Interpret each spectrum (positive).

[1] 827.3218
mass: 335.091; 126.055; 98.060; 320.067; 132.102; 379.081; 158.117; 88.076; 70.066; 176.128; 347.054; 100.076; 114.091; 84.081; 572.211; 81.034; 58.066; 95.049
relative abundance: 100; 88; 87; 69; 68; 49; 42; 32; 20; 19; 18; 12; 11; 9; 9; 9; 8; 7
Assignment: Ion C41H51N2O16+, likely [M+H]+ of C41H50N2O16; structure open. (p = 0.97). Retention 3.5 min.

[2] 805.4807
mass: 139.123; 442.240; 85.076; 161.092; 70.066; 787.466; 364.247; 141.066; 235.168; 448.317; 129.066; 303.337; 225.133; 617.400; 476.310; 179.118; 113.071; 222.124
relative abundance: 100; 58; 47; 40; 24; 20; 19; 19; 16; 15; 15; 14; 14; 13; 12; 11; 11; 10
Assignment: Ion C39H65N8O10+, likely [M+H]+ of C39H64N8O10; structure open. (p = 0.73). Retention 3.5 min.

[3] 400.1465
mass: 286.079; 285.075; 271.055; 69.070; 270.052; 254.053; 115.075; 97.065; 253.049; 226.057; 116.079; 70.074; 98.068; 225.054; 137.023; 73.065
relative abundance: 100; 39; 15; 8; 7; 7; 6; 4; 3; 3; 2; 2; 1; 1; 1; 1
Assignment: Small ions: 115.075 C6H11O2+, 69.070 C5H9+. Retention 3.5 min.

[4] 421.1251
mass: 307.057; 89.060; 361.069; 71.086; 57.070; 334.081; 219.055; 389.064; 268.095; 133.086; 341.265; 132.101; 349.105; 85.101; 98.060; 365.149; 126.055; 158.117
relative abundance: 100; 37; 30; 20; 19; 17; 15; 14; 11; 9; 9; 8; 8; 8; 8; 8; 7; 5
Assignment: Small ions: 133.086 C6H13O3+, 126.055 C6H8NO2+, 98.060 C5H8NO+, 89.060 C4H9O2+, 85.101 C6H13+, 71.086 C5H11+. Possible markers: 89.060 (polyethylene glycol unit). Retention 3.5 min.

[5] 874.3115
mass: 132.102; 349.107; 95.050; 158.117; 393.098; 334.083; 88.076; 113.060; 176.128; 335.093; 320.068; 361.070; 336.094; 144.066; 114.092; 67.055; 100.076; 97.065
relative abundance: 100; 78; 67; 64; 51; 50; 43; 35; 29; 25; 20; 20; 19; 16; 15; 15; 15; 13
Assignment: Small ions: 158.117 C8H16NO2+, 144.066 C6H10NO3+, 132.102 C6H14NO2+, 114.092 C6H12NO+, 113.060 C6H9O2+, 100.076 C5H10NO+, 95.050 C6H7O+, 88.076 C4H10NO+. Retention 3.5 min.

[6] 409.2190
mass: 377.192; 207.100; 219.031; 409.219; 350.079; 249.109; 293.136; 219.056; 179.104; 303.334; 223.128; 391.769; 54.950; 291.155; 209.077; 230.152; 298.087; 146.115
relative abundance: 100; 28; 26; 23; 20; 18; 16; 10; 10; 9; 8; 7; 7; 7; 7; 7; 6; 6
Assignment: Ion formula C20H34NaO7+; adduct and structure open. This scan alone may not settle the call. Retention 3.5 min.

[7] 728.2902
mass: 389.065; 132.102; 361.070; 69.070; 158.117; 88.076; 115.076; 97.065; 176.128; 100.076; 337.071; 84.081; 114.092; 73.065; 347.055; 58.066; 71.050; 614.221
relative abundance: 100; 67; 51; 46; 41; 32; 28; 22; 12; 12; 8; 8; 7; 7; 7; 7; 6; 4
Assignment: Tentative formulas, best first: C37H46NO14+ (score 0.53, explains 89%). Small ions: 158.117 C8H16NO2+, 132.102 C6H14NO2+, 115.076 C6H11O2+, 100.076 C5H10NO+, 97.065 C6H9O+, 88.076 C4H10NO+, 84.081 C5H10N+, 69.070 C5H9+. Retention 3.6 min.

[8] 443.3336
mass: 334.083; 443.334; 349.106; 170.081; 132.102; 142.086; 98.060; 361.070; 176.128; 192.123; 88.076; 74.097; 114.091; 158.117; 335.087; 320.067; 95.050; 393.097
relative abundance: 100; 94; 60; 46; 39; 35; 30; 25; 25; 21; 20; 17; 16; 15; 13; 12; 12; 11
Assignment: Small ions: 170.081 C8H12NO3+, 158.117 C8H16NO2+, 142.086 C7H12NO2+, 132.102 C6H14NO2+, 114.091 C6H12NO+, 98.060 C5H8NO+, 88.076 C4H10NO+, 74.097 C4H12N+. Retention 3.6 min.

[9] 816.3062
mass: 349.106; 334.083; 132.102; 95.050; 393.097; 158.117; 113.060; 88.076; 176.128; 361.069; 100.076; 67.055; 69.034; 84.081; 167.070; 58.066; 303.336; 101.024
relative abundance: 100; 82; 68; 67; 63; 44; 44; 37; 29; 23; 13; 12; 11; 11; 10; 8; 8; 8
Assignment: Ion C40H50NO17+, likely [M+H]+ of C40H49NO17; structure open. (p = 0.94). Retention 3.6 min.

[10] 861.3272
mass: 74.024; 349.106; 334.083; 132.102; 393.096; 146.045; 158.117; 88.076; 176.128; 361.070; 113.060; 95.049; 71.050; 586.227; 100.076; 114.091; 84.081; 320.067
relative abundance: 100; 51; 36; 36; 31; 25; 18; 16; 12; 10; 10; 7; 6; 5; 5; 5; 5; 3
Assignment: Small ions: 158.117 C8H16NO2+, 132.102 C6H14NO2+, 113.060 C6H9O2+, 100.076 C5H10NO+, 95.049 C6H7O+, 88.076 C4H10NO+, 74.024 C2H4NO2+, 71.050 C4H7O+. Retention 3.6 min.

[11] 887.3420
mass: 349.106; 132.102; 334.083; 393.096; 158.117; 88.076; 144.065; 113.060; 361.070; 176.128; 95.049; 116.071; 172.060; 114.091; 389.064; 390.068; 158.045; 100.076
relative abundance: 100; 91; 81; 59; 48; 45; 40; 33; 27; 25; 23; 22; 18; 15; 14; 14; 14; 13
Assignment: Small ions: 158.117 C8H16NO2+, 144.065 C6H10NO3+, 132.102 C6H14NO2+, 116.071 C5H10NO2+, 114.091 C6H12NO+, 113.060 C6H9O2+, 95.049 C6H7O+, 88.076 C4H10NO+. Retention 3.7 min.

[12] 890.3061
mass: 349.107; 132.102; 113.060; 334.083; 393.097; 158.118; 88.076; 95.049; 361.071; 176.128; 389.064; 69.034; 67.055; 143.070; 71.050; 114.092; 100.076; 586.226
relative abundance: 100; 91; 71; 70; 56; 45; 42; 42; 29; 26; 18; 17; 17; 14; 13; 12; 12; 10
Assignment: Small ions: 158.118 C8H16NO2+, 143.070 C7H11O3+, 132.102 C6H14NO2+, 113.060 C6H9O2+, 95.049 C6H7O+, 88.076 C4H10NO+, 71.050 C4H7O+, 67.055 C5H7+. Retention 3.7 min.

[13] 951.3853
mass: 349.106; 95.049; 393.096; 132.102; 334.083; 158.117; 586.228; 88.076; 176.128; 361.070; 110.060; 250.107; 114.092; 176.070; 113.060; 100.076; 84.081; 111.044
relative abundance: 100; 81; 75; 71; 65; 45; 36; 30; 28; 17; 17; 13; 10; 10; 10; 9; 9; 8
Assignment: Small ions: 158.117 C8H16NO2+, 132.102 C6H14NO2+, 114.092 C6H12NO+, 113.060 C6H9O2+, 110.060 C6H8NO+, 100.076 C5H10NO+, 95.049 C6H7O+, 88.076 C4H10NO+. Retention 3.7 min.

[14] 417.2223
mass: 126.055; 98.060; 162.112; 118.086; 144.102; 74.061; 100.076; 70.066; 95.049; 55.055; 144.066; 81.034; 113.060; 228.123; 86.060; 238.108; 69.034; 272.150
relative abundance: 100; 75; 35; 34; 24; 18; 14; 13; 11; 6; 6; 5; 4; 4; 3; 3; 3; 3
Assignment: Tentative formulas, best first: C19H33N2O8+ (score 0.50, explains 92%). Small ions: 162.112 C7H16NO3+, 144.102 C7H14NO2+, 126.055 C6H8NO2+, 118.086 C5H12NO2+, 100.076 C5H10NO+, 98.060 C5H8NO+, 74.061 C3H8NO+, 70.066 C4H8N+. Retention 3.7 min.

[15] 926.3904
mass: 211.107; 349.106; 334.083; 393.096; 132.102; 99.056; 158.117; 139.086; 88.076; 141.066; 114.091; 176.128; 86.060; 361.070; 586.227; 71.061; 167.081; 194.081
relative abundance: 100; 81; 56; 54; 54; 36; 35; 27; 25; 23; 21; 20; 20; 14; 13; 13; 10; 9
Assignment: Small ions: 158.117 C8H16NO2+, 141.066 C6H9N2O2+, 139.086 C7H11N2O+, 132.102 C6H14NO2+, 114.091 C6H12NO+, 99.056 C4H7N2O+, 88.076 C4H10NO+, 86.060 C4H8NO+. Retention 3.7 min.

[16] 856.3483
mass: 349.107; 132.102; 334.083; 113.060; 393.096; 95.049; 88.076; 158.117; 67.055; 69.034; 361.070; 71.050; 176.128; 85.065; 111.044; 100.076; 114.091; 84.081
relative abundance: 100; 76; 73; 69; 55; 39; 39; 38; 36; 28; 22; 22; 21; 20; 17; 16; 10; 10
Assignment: Small ions: 158.117 C8H16NO2+, 132.102 C6H14NO2+, 113.060 C6H9O2+, 95.049 C6H7O+, 88.076 C4H10NO+, 85.065 C5H9O+, 71.050 C4H7O+, 69.034 C4H5O+. Retention 3.7 min.

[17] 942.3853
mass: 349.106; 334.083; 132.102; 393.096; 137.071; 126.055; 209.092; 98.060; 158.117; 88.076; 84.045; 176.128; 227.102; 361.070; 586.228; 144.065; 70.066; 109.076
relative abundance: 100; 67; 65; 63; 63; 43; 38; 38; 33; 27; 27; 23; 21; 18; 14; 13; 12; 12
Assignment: Small ions: 158.117 C8H16NO2+, 144.065 C6H10NO3+, 137.071 C7H9N2O+, 132.102 C6H14NO2+, 126.055 C6H8NO2+, 98.060 C5H8NO+, 88.076 C4H10NO+, 84.045 C4H6NO+. Possible markers: 84.045 (glutamate or glutamine fragment). Retention 3.7 min.

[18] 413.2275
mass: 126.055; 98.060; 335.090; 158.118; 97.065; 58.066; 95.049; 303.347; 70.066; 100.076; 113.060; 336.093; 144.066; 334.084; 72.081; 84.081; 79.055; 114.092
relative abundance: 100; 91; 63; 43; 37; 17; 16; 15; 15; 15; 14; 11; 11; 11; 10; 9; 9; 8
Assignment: Small ions: 158.118 C8H16NO2+, 126.055 C6H8NO2+, 113.060 C6H9O2+, 100.076 C5H10NO+, 98.060 C5H8NO+, 97.065 C6H9O+, 95.049 C6H7O+, 70.066 C4H8N+. Retention 3.8 min.

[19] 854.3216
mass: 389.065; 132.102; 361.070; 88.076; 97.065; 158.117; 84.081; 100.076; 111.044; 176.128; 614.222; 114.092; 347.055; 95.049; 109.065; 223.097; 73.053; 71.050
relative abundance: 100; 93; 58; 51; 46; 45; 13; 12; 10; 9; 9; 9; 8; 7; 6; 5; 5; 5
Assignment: Ion formula C43H52NO17+; adduct and structure open. Likely class: Anthracyclines. (p = 0.94). Retention 3.8 min.

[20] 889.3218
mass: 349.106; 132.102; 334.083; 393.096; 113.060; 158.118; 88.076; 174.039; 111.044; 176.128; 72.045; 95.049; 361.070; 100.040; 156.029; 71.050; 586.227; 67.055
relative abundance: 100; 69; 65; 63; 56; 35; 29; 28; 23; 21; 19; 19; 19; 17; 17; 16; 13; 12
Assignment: Small ions: 158.118 C8H16NO2+, 132.102 C6H14NO2+, 113.060 C6H9O2+, 111.044 C6H7O2+, 100.040 C4H6NO2+, 95.049 C6H7O+, 88.076 C4H10NO+, 67.055 C5H7+. Retention 3.8 min.

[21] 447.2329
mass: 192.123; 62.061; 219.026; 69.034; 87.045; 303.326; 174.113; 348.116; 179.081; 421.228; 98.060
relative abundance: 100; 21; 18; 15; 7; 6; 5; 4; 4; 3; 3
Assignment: Tentative formulas, best first: C20H35N2O9+ (score 0.14, explains 50%). Small ions: 87.045 C4H7O2+. Retention 3.8 min.

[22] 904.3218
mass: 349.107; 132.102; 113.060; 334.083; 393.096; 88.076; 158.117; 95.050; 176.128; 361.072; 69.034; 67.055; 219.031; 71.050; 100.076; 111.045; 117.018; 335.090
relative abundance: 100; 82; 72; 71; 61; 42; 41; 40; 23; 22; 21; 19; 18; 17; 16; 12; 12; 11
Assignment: Small ions: 158.117 C8H16NO2+, 132.102 C6H14NO2+, 117.018 C4H5O4+, 113.060 C6H9O2+, 111.045 C6H7O2+, 100.076 C5H10NO+, 95.050 C6H7O+, 88.076 C4H10NO+. Retention 3.9 min.

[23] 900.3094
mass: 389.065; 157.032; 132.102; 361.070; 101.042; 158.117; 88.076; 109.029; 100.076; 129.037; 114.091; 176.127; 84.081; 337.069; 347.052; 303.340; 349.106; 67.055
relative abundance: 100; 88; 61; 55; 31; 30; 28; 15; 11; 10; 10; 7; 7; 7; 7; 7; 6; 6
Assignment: Small ions: 132.102 C6H14NO2+, 114.091 C6H12NO+, 109.029 C6H5O2+, 100.076 C5H10NO+, 88.076 C4H10NO+, 84.081 C5H10N+, 67.055 C5H7+. Retention 3.9 min.

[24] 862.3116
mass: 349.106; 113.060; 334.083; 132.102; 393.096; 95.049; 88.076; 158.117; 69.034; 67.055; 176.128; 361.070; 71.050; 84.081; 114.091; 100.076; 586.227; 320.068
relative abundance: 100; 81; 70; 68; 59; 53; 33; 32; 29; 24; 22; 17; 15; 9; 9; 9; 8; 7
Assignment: Small ions: 158.117 C8H16NO2+, 132.102 C6H14NO2+, 113.060 C6H9O2+, 95.049 C6H7O+, 88.076 C4H10NO+, 71.050 C4H7O+, 69.034 C4H5O+, 67.055 C5H7+. Retention 3.9 min.

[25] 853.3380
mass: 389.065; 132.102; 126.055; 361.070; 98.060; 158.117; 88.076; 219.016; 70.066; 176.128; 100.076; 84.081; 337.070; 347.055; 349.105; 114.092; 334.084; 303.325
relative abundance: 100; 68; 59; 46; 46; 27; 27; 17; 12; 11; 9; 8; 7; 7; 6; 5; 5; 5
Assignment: Ion C43H53N2O16+, likely [M+H]+ of C43H52N2O16; structure open. (p = 0.77). Retention 3.9 min.

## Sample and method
Species: Streptomyces sp.
Instrument: Q Exactive HF
Method: high mass range acquisition
Data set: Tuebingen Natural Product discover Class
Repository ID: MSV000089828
